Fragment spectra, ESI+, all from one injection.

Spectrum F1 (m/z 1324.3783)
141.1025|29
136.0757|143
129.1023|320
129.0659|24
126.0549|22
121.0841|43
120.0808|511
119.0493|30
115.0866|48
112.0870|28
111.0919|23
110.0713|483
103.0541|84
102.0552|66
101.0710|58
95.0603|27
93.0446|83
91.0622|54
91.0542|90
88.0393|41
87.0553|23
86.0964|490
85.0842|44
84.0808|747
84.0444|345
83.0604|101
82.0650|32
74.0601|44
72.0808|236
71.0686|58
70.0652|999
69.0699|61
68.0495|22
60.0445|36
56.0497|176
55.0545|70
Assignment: Low-mass fragments fit 136.0757 C8H10NO+, 129.1023 C6H13N2O+, 120.0808 C8H10N+, 110.0713 C5H8N3+, 103.0541 C8H7+, 102.0552 C4H8NO2+, 101.0710 C4H9N2O+, 93.0446 C5H5N2+, 91.0542 C7H7+, 86.0964 C5H12N+, 84.0808 C5H10N+, 84.0444 C4H6NO+, 83.0604 C4H7N2+, 72.0808 C4H10N+, 70.0652 C4H8N+, 69.0699 C5H9+, 56.0497 C3H6N+, 55.0545 C4H7+. Possible markers: 120.0808 (phenylalanine immonium), 110.0713 (histidine immonium), 86.0964 (leucine or isoleucine immonium). RT = 309 s

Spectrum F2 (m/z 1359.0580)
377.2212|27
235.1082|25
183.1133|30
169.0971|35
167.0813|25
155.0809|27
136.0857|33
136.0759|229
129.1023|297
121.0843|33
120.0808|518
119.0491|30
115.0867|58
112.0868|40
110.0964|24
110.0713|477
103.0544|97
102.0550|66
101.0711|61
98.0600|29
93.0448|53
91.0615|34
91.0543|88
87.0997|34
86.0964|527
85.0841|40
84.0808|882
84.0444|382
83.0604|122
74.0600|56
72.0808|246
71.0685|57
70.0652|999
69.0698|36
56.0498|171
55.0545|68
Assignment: Low-mass fragments fit 136.0759 C8H10NO+, 129.1023 C6H13N2O+, 120.0808 C8H10N+, 115.0867 C5H11N2O+, 110.0713 C5H8N3+, 103.0544 C8H7+, 102.0550 C4H8NO2+, 101.0711 C4H9N2O+, 93.0448 C5H5N2+, 91.0543 C7H7+, 86.0964 C5H12N+, 84.0808 C5H10N+, 84.0444 C4H6NO+, 83.0604 C4H7N2+, 74.0600 C3H8NO+, 72.0808 C4H10N+, 70.0652 C4H8N+, 56.0498 C3H6N+, 55.0545 C4H7+. Possible markers: 136.0759 (tyrosine immonium), 120.0808 (phenylalanine immonium), 110.0713 (histidine immonium). RT = 310 s

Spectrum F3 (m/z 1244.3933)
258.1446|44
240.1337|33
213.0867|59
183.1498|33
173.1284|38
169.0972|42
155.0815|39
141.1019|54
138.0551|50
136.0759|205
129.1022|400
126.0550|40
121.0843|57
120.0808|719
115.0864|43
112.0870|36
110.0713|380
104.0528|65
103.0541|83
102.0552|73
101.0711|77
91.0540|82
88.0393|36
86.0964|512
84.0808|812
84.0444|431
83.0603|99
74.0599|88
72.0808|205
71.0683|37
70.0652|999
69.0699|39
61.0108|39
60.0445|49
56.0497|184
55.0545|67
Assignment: Low-mass fragments fit 141.1019 C7H13N2O+, 138.0551 C7H8NO2+, 136.0759 C8H10NO+, 129.1022 C6H13N2O+, 120.0808 C8H10N+, 110.0713 C5H8N3+, 103.0541 C8H7+, 102.0552 C4H8NO2+, 101.0711 C4H9N2O+, 91.0540 C7H7+, 86.0964 C5H12N+, 84.0808 C5H10N+, 84.0444 C4H6NO+, 83.0603 C4H7N2+, 74.0599 C3H8NO+, 72.0808 C4H10N+, 70.0652 C4H8N+, 56.0497 C3H6N+, 55.0545 C4H7+. Possible markers: 136.0759 (tyrosine immonium), 120.0808 (phenylalanine immonium), 110.0713 (histidine immonium). RT = 315 s

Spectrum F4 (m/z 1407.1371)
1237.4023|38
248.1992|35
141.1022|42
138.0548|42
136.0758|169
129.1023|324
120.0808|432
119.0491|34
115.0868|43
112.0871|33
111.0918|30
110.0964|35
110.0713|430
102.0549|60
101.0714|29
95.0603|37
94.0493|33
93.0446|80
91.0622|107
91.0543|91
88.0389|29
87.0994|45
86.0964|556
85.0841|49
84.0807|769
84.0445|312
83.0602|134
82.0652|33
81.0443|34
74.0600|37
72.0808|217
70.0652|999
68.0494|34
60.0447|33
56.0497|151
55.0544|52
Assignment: Low-mass fragments fit 136.0758 C8H10NO+, 129.1023 C6H13N2O+, 120.0808 C8H10N+, 110.0713 C5H8N3+, 102.0549 C4H8NO2+, 93.0446 C5H5N2+, 91.0543 C7H7+, 86.0964 C5H12N+, 84.0807 C5H10N+, 84.0445 C4H6NO+, 83.0602 C4H7N2+, 72.0808 C4H10N+, 70.0652 C4H8N+, 56.0497 C3H6N+, 55.0544 C4H7+. Possible markers: 136.0758 (tyrosine immonium), 120.0808 (phenylalanine immonium), 110.0713 (histidine immonium). RT = 311 s

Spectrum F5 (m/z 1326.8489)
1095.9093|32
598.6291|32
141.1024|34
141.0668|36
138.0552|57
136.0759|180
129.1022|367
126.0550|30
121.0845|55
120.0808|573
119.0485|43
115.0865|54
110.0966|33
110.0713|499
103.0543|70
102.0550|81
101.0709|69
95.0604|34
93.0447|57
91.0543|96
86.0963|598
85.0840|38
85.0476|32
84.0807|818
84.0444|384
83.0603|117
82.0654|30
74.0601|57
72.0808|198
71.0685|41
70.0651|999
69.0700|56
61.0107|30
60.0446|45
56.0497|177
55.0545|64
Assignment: Low-mass fragments fit 138.0552 C7H8NO2+, 136.0759 C8H10NO+, 129.1022 C6H13N2O+, 120.0808 C8H10N+, 115.0865 C5H11N2O+, 110.0713 C5H8N3+, 103.0543 C8H7+, 102.0550 C4H8NO2+, 101.0709 C4H9N2O+, 93.0447 C5H5N2+, 91.0543 C7H7+, 86.0963 C5H12N+, 84.0807 C5H10N+, 84.0444 C4H6NO+, 83.0603 C4H7N2+, 74.0601 C3H8NO+, 72.0808 C4H10N+, 70.0651 C4H8N+, 69.0700 C5H9+, 56.0497 C3H6N+, 55.0545 C4H7+. Possible markers: 136.0759 (tyrosine immonium), 120.0808 (phenylalanine immonium), 110.0713 (histidine immonium). RT = 315 s

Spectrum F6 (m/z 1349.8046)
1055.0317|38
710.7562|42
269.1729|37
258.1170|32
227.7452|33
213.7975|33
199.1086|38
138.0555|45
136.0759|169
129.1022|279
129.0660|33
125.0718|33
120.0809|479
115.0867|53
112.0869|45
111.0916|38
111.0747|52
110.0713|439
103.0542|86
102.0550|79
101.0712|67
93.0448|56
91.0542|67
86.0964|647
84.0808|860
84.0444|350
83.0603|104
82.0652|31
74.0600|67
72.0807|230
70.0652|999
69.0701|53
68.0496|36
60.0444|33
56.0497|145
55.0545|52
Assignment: Low-mass fragments fit 136.0759 C8H10NO+, 129.1022 C6H13N2O+, 120.0809 C8H10N+, 115.0867 C5H11N2O+, 110.0713 C5H8N3+, 103.0542 C8H7+, 102.0550 C4H8NO2+, 101.0712 C4H9N2O+, 93.0448 C5H5N2+, 91.0542 C7H7+, 86.0964 C5H12N+, 84.0808 C5H10N+, 84.0444 C4H6NO+, 83.0603 C4H7N2+, 74.0600 C3H8NO+, 72.0807 C4H10N+, 70.0652 C4H8N+, 69.0701 C5H9+, 56.0497 C3H6N+, 55.0545 C4H7+. Possible markers: 136.0759 (tyrosine immonium), 120.0809 (phenylalanine immonium), 110.0713 (histidine immonium). RT = 311 s

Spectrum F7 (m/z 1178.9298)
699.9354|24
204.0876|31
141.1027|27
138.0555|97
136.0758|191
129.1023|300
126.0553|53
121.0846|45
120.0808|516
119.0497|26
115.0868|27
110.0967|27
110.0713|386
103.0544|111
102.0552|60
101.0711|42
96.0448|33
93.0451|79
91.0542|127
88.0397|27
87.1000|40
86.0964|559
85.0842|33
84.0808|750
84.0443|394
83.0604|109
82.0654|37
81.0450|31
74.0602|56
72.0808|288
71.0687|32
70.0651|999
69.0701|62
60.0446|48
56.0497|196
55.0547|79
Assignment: Low-mass fragments fit 138.0555 C7H8NO2+, 136.0758 C8H10NO+, 129.1023 C6H13N2O+, 126.0553 C6H8NO2+, 120.0808 C8H10N+, 110.0713 C5H8N3+, 103.0544 C8H7+, 102.0552 C4H8NO2+, 93.0451 C5H5N2+, 91.0542 C7H7+, 86.0964 C5H12N+, 84.0808 C5H10N+, 84.0443 C4H6NO+, 83.0604 C4H7N2+, 74.0602 C3H8NO+, 72.0808 C4H10N+, 70.0651 C4H8N+, 69.0701 C5H9+, 56.0497 C3H6N+, 55.0547 C4H7+. Possible markers: 136.0758 (tyrosine immonium), 120.0808 (phenylalanine immonium), 110.0713 (histidine immonium). RT = 315 s

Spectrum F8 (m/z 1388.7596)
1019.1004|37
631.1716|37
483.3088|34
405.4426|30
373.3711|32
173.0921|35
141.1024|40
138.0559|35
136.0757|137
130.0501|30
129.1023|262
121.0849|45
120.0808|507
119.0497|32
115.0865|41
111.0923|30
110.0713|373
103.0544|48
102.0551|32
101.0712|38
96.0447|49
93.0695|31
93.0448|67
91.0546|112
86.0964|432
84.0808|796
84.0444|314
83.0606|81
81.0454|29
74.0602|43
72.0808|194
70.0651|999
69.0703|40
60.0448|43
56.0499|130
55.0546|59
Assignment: Low-mass fragments fit 136.0757 C8H10NO+, 129.1023 C6H13N2O+, 120.0808 C8H10N+, 110.0713 C5H8N3+, 93.0448 C5H5N2+, 91.0546 C7H7+, 86.0964 C5H12N+, 84.0808 C5H10N+, 84.0444 C4H6NO+, 83.0606 C4H7N2+, 72.0808 C4H10N+, 70.0651 C4H8N+, 56.0499 C3H6N+, 55.0546 C4H7+. Possible markers: 120.0808 (phenylalanine immonium), 110.0713 (histidine immonium), 86.0964 (leucine or isoleucine immonium). RT = 310 s

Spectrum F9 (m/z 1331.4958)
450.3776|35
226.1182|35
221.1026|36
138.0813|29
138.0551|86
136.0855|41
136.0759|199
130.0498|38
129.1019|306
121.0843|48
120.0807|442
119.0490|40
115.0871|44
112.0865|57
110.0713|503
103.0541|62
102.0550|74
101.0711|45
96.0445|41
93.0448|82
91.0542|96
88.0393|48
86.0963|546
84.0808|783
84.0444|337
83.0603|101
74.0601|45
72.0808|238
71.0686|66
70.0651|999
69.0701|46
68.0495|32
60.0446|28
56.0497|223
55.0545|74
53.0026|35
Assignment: Low-mass fragments fit 138.0551 C7H8NO2+, 136.0759 C8H10NO+, 129.1019 C6H13N2O+, 120.0807 C8H10N+, 112.0865 C5H10N3+, 110.0713 C5H8N3+, 103.0541 C8H7+, 102.0550 C4H8NO2+, 93.0448 C5H5N2+, 91.0542 C7H7+, 86.0963 C5H12N+, 84.0808 C5H10N+, 84.0444 C4H6NO+, 83.0603 C4H7N2+, 72.0808 C4H10N+, 70.0651 C4H8N+, 56.0497 C3H6N+, 55.0545 C4H7+. Possible markers: 136.0759 (tyrosine immonium), 120.0807 (phenylalanine immonium), 110.0713 (histidine immonium). RT = 316 s

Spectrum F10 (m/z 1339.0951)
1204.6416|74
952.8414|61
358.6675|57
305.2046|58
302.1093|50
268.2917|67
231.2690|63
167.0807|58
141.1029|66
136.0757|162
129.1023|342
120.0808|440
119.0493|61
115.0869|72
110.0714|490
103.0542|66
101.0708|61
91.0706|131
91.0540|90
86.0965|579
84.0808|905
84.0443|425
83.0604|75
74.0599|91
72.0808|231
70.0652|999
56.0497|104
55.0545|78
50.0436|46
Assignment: Low-mass fragments fit 141.1029 C7H13N2O+, 136.0757 C8H10NO+, 129.1023 C6H13N2O+, 120.0808 C8H10N+, 115.0869 C5H11N2O+, 110.0714 C5H8N3+, 103.0542 C8H7+, 101.0708 C4H9N2O+, 91.0540 C7H7+, 86.0965 C5H12N+, 84.0808 C5H10N+, 84.0443 C4H6NO+, 83.0604 C4H7N2+, 74.0599 C3H8NO+, 72.0808 C4H10N+, 70.0652 C4H8N+, 56.0497 C3H6N+, 55.0545 C4H7+. Possible markers: 136.0757 (tyrosine immonium), 120.0808 (phenylalanine immonium), 110.0714 (histidine immonium). RT = 311 s

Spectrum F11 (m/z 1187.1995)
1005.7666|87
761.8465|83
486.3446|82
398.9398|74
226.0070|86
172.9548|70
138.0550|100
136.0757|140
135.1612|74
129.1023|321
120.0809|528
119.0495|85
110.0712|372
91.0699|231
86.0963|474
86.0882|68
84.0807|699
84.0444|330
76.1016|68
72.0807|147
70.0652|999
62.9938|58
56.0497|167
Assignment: Low-mass fragments fit 138.0550 C7H8NO2+, 136.0757 C8H10NO+, 129.1023 C6H13N2O+, 120.0809 C8H10N+, 110.0712 C5H8N3+, 86.0963 C5H12N+, 84.0807 C5H10N+, 84.0444 C4H6NO+, 72.0807 C4H10N+, 70.0652 C4H8N+, 56.0497 C3H6N+. Possible markers: 120.0809 (phenylalanine immonium), 110.0712 (histidine immonium), 86.0963 (leucine or isoleucine immonium). RT = 311 s

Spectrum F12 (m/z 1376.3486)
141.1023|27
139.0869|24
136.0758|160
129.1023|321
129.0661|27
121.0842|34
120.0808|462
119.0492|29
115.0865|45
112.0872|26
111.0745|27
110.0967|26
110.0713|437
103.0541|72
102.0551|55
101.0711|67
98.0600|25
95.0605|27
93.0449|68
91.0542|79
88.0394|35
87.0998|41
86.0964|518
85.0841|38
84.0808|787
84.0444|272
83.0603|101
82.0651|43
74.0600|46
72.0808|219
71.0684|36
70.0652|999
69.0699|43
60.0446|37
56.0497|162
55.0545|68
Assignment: Low-mass fragments fit 136.0758 C8H10NO+, 129.1023 C6H13N2O+, 120.0808 C8H10N+, 110.0713 C5H8N3+, 103.0541 C8H7+, 102.0551 C4H8NO2+, 101.0711 C4H9N2O+, 93.0449 C5H5N2+, 91.0542 C7H7+, 86.0964 C5H12N+, 84.0808 C5H10N+, 84.0444 C4H6NO+, 83.0603 C4H7N2+, 72.0808 C4H10N+, 70.0652 C4H8N+, 56.0497 C3H6N+, 55.0545 C4H7+. Possible markers: 136.0758 (tyrosine immonium), 120.0808 (phenylalanine immonium), 110.0713 (histidine immonium). RT = 310 s

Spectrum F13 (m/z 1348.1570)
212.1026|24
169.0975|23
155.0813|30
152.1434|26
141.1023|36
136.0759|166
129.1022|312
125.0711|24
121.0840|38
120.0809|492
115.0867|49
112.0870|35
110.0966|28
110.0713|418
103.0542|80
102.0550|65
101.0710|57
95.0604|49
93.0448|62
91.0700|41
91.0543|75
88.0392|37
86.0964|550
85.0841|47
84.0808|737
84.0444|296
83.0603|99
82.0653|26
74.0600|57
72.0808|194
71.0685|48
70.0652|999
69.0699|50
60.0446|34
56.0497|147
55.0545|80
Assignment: Low-mass fragments fit 136.0759 C8H10NO+, 129.1022 C6H13N2O+, 120.0809 C8H10N+, 110.0713 C5H8N3+, 103.0542 C8H7+, 102.0550 C4H8NO2+, 101.0710 C4H9N2O+, 93.0448 C5H5N2+, 91.0543 C7H7+, 86.0964 C5H12N+, 84.0808 C5H10N+, 84.0444 C4H6NO+, 83.0603 C4H7N2+, 74.0600 C3H8NO+, 72.0808 C4H10N+, 70.0652 C4H8N+, 56.0497 C3H6N+, 55.0545 C4H7+. Possible markers: 136.0759 (tyrosine immonium), 120.0809 (phenylalanine immonium), 110.0713 (histidine immonium). RT = 310 s

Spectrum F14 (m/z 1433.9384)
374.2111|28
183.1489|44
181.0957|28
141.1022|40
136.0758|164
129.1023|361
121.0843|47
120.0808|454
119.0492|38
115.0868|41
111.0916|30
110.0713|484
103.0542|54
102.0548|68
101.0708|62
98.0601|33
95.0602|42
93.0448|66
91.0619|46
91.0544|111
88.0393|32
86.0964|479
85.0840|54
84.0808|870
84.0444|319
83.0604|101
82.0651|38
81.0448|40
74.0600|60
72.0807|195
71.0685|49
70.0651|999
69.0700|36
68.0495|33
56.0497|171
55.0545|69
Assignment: Low-mass fragments fit 136.0758 C8H10NO+, 129.1023 C6H13N2O+, 120.0808 C8H10N+, 110.0713 C5H8N3+, 103.0542 C8H7+, 102.0548 C4H8NO2+, 101.0708 C4H9N2O+, 93.0448 C5H5N2+, 91.0544 C7H7+, 86.0964 C5H12N+, 84.0808 C5H10N+, 84.0444 C4H6NO+, 83.0604 C4H7N2+, 74.0600 C3H8NO+, 72.0807 C4H10N+, 70.0651 C4H8N+, 56.0497 C3H6N+, 55.0545 C4H7+. Possible markers: 136.0758 (tyrosine immonium), 120.0808 (phenylalanine immonium), 110.0713 (histidine immonium). RT = 312 s

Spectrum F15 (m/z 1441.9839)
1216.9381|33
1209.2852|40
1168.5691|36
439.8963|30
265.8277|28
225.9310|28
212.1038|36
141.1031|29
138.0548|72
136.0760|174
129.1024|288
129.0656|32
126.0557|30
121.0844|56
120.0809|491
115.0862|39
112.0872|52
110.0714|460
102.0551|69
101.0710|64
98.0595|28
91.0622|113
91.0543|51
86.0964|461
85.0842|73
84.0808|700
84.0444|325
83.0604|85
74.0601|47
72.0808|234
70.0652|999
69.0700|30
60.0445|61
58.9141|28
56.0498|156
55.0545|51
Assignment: Low-mass fragments fit 138.0548 C7H8NO2+, 136.0760 C8H10NO+, 129.1024 C6H13N2O+, 120.0809 C8H10N+, 112.0872 C5H10N3+, 110.0714 C5H8N3+, 102.0551 C4H8NO2+, 101.0710 C4H9N2O+, 91.0543 C7H7+, 86.0964 C5H12N+, 84.0808 C5H10N+, 84.0444 C4H6NO+, 83.0604 C4H7N2+, 72.0808 C4H10N+, 70.0652 C4H8N+, 60.0445 C2H6NO+, 56.0498 C3H6N+, 55.0545 C4H7+. Possible markers: 136.0760 (tyrosine immonium), 120.0809 (phenylalanine immonium), 110.0714 (histidine immonium). RT = 317 s

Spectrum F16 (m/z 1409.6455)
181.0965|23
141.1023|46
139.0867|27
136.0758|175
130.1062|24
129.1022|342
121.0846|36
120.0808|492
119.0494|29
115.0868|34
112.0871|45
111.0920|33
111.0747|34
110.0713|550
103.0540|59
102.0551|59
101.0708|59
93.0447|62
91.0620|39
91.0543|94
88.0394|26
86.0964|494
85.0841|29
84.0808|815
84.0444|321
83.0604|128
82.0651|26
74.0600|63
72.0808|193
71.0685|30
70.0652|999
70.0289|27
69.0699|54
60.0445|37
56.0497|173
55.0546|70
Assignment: Low-mass fragments fit 136.0758 C8H10NO+, 129.1022 C6H13N2O+, 120.0808 C8H10N+, 110.0713 C5H8N3+, 103.0540 C8H7+, 102.0551 C4H8NO2+, 101.0708 C4H9N2O+, 93.0447 C5H5N2+, 91.0543 C7H7+, 86.0964 C5H12N+, 84.0808 C5H10N+, 84.0444 C4H6NO+, 83.0604 C4H7N2+, 74.0600 C3H8NO+, 72.0808 C4H10N+, 70.0652 C4H8N+, 69.0699 C5H9+, 56.0497 C3H6N+, 55.0546 C4H7+. Possible markers: 136.0758 (tyrosine immonium), 120.0808 (phenylalanine immonium), 110.0713 (histidine immonium). RT = 313 s

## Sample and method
Organism: Mus musculus
Acquired on: Q Exactive
Study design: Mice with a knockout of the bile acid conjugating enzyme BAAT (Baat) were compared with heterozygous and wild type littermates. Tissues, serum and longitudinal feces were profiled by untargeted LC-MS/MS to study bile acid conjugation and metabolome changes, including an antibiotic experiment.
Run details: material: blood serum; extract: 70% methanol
Project: BAAT knockout mouse metabolome
Accession: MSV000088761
